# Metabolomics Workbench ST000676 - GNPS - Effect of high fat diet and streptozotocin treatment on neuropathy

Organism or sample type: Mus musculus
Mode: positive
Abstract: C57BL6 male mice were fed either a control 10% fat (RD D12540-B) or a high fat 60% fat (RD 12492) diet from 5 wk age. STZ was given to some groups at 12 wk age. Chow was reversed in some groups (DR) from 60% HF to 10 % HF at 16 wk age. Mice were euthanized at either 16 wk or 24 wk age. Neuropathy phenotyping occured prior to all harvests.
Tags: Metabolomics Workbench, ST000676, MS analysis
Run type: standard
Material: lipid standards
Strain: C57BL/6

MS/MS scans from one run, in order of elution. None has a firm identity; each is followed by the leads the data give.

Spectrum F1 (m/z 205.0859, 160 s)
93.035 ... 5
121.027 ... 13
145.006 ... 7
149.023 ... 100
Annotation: [M+H-H2O]+ of C12H14O4; probably Monobutyl phthalate, CCCCOC(=O)c1ccccc1C(=O)O or a near isomer. Likely class: Benzene and substituted derivatives.
Chance of each structure for C12H14O4 [M+H-H2O]+: Monobutyl phthalate, CCCCOC(=O)c1ccccc1C(=O)O, p=0.38 | none of these, p=0.62
Fragment ions: m/z 149.023 C8H5O3+ loss of C4H8 | m/z 121.027 C7H5O2+ loss of C5H8O | m/z 93.035 C6H5O+ loss of C6H8O2

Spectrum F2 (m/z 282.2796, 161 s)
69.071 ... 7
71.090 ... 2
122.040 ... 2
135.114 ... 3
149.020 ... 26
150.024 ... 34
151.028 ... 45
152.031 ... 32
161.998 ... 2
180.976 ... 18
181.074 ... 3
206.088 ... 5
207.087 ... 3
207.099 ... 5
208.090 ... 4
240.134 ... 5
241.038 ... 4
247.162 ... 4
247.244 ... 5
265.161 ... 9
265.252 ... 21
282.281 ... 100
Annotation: Composition C18H36NO+; not identified further. A better scan would help confirm this.

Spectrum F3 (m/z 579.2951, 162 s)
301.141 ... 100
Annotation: Composition C32H44NaO8+; not identified further. A better scan would help confirm this.

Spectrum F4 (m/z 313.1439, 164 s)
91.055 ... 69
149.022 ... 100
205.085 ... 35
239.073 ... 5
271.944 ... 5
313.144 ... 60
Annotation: [M+H]+ of C19H20O4; probably Benzyl butyl phthalate, CCCCOC(=O)c1ccccc1C(=O)OCc1ccccc1 or a near isomer. Likely class: Benzene and substituted derivatives.
Chance of each structure for C19H20O4 [M+H]+: Benzyl butyl phthalate, CCCCOC(=O)c1ccccc1C(=O)OCc1ccccc1, p=0.72 | none of these, p=0.28
Fragment ions: m/z 313.144 C19H21O4+ precursor | m/z 239.073 C15H11O3+ loss of C4H10O | m/z 205.085 C12H13O3+ loss of C7H8O | m/z 149.022 C8H5O3+ loss of C11H16O | m/z 91.055 C7H7+

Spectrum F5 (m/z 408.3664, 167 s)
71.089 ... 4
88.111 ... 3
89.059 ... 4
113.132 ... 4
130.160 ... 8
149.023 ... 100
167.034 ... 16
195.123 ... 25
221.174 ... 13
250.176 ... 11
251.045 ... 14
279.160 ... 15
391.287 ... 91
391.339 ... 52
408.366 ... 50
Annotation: Composition C22H50NO5+; not identified further.

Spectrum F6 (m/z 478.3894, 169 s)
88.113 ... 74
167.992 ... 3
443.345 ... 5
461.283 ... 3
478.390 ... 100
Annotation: Composition C29H52NO4+; not identified further. A better scan would help confirm this.
Fragment ions: m/z 478.390 C29H52NO4+ precursor | m/z 88.113 C5H14N+

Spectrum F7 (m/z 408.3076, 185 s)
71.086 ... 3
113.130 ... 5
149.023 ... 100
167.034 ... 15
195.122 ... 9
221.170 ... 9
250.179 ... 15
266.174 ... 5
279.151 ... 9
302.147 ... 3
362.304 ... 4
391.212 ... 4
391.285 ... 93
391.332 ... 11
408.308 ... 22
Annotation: Likely formula C24H38O4 ([M+NH4]+, ion C24H42NO4+). Likely class: Benzene and substituted derivatives.
Chance of each structure for C24H38O4 [M+NH4]+: Bis(2-ethylhexyl) terephthalate, CCCCC(CC)COC(=O)c1ccc(C(=O)OCC(CC)CCCC)cc1, p=0.30 | bis(2-ethylhexyl) benzene-1,3-dicarboxylate, CCCCC(CC)COC(=O)c1cccc(C(=O)OCC(CC)CCCC)c1, p=0.09 | dioctyl benzene-1,4-dicarboxylate, CCCCCCCCOC(=O)c1ccc(C(=O)OCCCCCCCC)cc1, p=0.06 | bis(6-methylheptyl) benzene-1,3-dicarboxylate, CC(C)CCCCCOC(=O)c1cccc(C(=O)OCCCCCC(C)C)c1, p=0.04 | dioctyl benzene-1,3-dicarboxylate, CCCCCCCCOC(=O)c1cccc(C(=O)OCCCCCCCC)c1, p=0.04 | none of these, p=0.47
Fragment ions: m/z 408.308 C24H42NO4+ precursor | m/z 391.285 C24H39O4+ loss of NH3 | m/z 266.174 C15H24NO3+ loss of C9H18O | m/z 250.179 C15H24NO2+ loss of C9H18O2 | m/z 167.034 C8H7O4+ | m/z 149.023 C8H5O3+

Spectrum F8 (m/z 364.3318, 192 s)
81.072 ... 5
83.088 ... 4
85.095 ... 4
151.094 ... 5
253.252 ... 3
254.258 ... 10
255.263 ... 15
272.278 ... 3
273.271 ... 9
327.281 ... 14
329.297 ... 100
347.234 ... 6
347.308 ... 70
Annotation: Best ion formula, uncertain: C20H47NO2P+. Another ion of the same compound would help confirm this.
Fragment ions: m/z 347.308 C20H44O2P+ loss of NH3

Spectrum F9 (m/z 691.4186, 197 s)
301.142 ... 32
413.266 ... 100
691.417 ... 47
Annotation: Composition C40H60NaO8+; not identified further. A better scan would help confirm this.

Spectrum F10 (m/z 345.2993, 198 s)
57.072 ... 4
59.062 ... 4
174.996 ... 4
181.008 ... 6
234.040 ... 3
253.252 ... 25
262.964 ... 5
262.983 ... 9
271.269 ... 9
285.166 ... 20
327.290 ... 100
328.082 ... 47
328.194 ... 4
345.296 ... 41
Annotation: A weak lead: MG 17:0, C20H40O4, [M+H]+. A better scan would help confirm this.
Fragment ions: m/z 345.296 C20H41O4+ precursor | m/z 327.290 C20H39O3+ loss of H2O | m/z 253.252 C17H33O+ loss of C3H8O3

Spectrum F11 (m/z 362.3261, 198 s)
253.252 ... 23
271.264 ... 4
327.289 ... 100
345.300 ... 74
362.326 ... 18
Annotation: Likely the lipid MG 17:0 (C20H40O4, [M+NH4]+).
Fragment ions: m/z 362.326 C20H44NO4+ precursor | m/z 345.300 C20H41O4+ loss of NH3 | m/z 327.289 C20H39O3+ loss of H2O + NH3 | m/z 271.264 C17H35O2+ loss of C3H9NO2 | m/z 253.252 C17H33O+ loss of C3H11NO3

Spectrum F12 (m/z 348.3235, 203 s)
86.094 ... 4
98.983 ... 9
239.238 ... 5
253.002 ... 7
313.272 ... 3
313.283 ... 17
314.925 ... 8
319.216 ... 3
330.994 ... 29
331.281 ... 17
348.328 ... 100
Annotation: Best ion formula, uncertain: C23H42NO+. A better scan would help confirm this.

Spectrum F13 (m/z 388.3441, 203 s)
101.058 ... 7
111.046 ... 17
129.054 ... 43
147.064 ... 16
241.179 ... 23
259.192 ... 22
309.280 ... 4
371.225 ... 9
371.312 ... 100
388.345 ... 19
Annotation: [M+NH4]+ of C22H42O4, probably Di(2-ethylhexyl) adipate, CCCCC(CC)COC(=O)CCCCC(=O)OCC(CC)CCCC. Likely class: Fatty Acyls.
Chance of each structure for C22H42O4 [M+NH4]+: Di(2-ethylhexyl) adipate, CCCCC(CC)COC(=O)CCCCC(=O)OCC(CC)CCCC, p=0.85 | Dioctyl adipate, CCCCCCCCOC(=O)CCCCC(=O)OCCCCCCCC, p=0.07 | none of these, p=0.08
Fragment ions: m/z 388.345 C22H46NO4+ precursor | m/z 371.312 C22H43O4+ loss of NH3 | m/z 309.280 C20H37O2+ loss of C2H9NO2 | m/z 259.192 C14H27O4+ from *OC(=O)CCCCC(=O)OCC(CC)CCCC | m/z 147.064 C6H11O4+ | m/z 129.054 C6H9O3+ | m/z 111.046 C6H7O2+ | m/z 101.058 C5H9O2+

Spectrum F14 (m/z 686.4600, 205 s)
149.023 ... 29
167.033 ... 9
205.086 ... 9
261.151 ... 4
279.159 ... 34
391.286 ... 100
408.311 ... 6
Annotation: Best ion formula, uncertain: C40H64NO8+. Another ion of the same compound would help confirm this.
Fragment ions: m/z 408.311 C24H42NO4+ | m/z 391.286 C24H39O4+ | m/z 279.159 C16H23O4+ | m/z 205.086 C12H13O3+ | m/z 167.033 C8H7O4+ | m/z 149.023 C8H5O3+

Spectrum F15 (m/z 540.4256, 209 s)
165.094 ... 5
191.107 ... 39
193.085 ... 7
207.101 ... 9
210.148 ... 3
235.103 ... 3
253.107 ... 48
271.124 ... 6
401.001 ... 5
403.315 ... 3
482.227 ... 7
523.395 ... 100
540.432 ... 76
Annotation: Best ion formula, uncertain: C31H58NO6+.
Fragment ions: m/z 540.432 C31H58NO6+ precursor | m/z 523.395 C31H55O6+ loss of NH3 | m/z 253.107 C13H17O5+ | m/z 207.101 C12H15O3+ | m/z 193.085 C11H13O3+ | m/z 191.107 C12H15O2+

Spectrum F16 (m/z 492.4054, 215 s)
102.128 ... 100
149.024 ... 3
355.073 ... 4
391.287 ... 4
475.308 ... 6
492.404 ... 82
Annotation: Best ion formula, uncertain: C30H54NO4+. A better scan would help confirm this.
Fragment ions: m/z 492.404 C30H54NO4+ precursor | m/z 391.287 C24H39O4+ loss of C6H15N | m/z 102.128 C6H16N+

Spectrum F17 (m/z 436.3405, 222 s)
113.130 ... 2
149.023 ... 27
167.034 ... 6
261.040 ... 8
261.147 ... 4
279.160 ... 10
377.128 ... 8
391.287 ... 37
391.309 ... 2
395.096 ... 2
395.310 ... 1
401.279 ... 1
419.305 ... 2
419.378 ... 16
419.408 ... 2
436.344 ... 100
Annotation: Likely formula C26H42O4 ([M+NH4]+, ion C26H46NO4+). Likely class: Benzene and substituted derivatives. A better scan would help confirm this.
Fragment ions: m/z 436.344 C26H46NO4+ precursor | m/z 391.287 C24H39O4+ loss of C2H7N | m/z 279.160 C16H23O4+ loss of C10H23N | m/z 167.034 C8H7O4+ | m/z 149.023 C8H5O3+

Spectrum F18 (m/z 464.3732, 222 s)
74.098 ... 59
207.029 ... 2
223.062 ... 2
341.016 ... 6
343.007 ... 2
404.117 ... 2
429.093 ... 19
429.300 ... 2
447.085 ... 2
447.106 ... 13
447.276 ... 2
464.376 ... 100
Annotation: Best ion formula, uncertain: C28H50NO4+.
Fragment ions: m/z 464.376 C28H50NO4+ precursor | m/z 74.098 C4H12N+

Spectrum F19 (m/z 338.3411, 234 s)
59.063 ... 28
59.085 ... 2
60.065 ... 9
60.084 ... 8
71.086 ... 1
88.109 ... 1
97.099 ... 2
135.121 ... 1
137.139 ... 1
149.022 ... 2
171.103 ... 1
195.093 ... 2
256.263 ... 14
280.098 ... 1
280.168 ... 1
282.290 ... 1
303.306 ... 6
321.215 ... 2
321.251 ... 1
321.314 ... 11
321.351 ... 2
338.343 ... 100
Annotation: Composition C22H44NO+; not identified further.

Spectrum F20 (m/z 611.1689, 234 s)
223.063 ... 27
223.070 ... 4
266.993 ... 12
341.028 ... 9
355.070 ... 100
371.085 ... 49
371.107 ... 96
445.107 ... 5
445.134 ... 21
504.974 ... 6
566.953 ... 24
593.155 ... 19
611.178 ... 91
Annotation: Reads as siloxane background ion. A better scan would help confirm this.

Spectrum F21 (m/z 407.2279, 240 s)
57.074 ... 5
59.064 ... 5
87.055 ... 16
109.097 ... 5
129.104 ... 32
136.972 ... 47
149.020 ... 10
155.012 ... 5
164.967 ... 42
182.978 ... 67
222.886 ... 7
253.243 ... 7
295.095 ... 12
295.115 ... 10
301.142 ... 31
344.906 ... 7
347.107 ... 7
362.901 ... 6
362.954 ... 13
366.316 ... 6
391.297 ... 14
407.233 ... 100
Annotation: Small ions: 129.104 C6H13N2O+, 87.055 C3H7N2O+. No confident formula. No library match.

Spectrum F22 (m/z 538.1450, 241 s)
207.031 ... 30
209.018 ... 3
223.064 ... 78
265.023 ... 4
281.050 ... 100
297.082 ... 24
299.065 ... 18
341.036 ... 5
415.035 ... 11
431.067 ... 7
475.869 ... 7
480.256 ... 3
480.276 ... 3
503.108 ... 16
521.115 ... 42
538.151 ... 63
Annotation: Losses from the precursor: NH3 to 521.115, H2O + NH3 to 503.108. No confident formula. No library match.
